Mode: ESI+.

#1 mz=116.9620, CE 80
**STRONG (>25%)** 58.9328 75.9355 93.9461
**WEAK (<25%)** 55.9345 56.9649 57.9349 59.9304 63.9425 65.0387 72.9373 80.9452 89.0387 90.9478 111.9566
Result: Reads as inorganic or metal-containing ion.

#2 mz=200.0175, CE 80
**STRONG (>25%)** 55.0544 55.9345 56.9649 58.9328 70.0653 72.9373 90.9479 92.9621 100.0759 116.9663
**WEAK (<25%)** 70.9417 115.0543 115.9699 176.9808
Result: Formula: undetermined. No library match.

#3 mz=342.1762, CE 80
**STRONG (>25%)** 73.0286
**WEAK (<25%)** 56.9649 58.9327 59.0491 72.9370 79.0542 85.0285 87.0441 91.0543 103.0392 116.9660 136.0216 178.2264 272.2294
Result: Ion C13H28NO9+, likely [M+NH4]+ of C13H24O9; structure open. This scan alone may not settle the call.
Ranked candidates for C13H24O9 [M+NH4]+: 0.08 O=COCCOCCOCCOCCOCCOCC(=O)O (in silico) | 0.05 O=COC(=O)COCCOCCOCCOCCOCCO (in silico) | 0.87 something else

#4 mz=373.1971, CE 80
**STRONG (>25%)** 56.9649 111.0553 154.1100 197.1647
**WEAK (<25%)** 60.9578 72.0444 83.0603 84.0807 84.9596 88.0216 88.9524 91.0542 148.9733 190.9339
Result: Losses from the precursor: C6H8O6 to 197.1647. By mass alone: 111.0553 C5H7N2O+, 91.0542 C7H7+, 84.0807 C5H10N+, 83.0603 C4H7N2+, 72.0444 C3H6NO+. Commonly read as 91.0542 (benzyl or tropylium), though other structures fit. Formula candidates: C17H29N2O7+ (score 0.28, explains 61%). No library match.

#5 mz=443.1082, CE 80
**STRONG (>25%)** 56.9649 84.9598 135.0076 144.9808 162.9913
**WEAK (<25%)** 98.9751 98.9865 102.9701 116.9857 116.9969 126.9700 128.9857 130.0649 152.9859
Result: By mass alone: 130.0649 C9H8N+. Formula: undetermined. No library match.

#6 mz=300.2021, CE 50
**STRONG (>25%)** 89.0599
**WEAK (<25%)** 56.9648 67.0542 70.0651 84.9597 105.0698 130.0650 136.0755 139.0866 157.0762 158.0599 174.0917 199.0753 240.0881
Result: Composition C12H30NO7+; not identified further. Likely class: Organooxygen compounds. This scan alone may not settle the call.

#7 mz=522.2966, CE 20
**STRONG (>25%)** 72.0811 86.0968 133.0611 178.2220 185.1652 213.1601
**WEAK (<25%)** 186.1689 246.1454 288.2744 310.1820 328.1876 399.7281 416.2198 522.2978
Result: By mass alone: 86.0968 C5H12N+, 72.0811 C4H10N+. Commonly read as 86.0968 (leucine or isoleucine immonium), though other structures fit. Formula candidates: C30H40N3O5+ (score 0.32, explains 61%). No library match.

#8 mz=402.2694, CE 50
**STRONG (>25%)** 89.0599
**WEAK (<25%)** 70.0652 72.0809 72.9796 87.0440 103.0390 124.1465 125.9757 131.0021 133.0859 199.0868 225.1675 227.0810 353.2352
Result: By mass alone: 133.0859 C6H13O3+, 103.0390 C4H7O3+, 89.0599 C4H9O2+, 87.0440 C4H7O2+, 72.0809 C4H10N+. Commonly read as 89.0599 (polyethylene glycol unit), though other structures fit. Formula: undetermined. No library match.

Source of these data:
Organism listed for the study: Homo sapiens
Title: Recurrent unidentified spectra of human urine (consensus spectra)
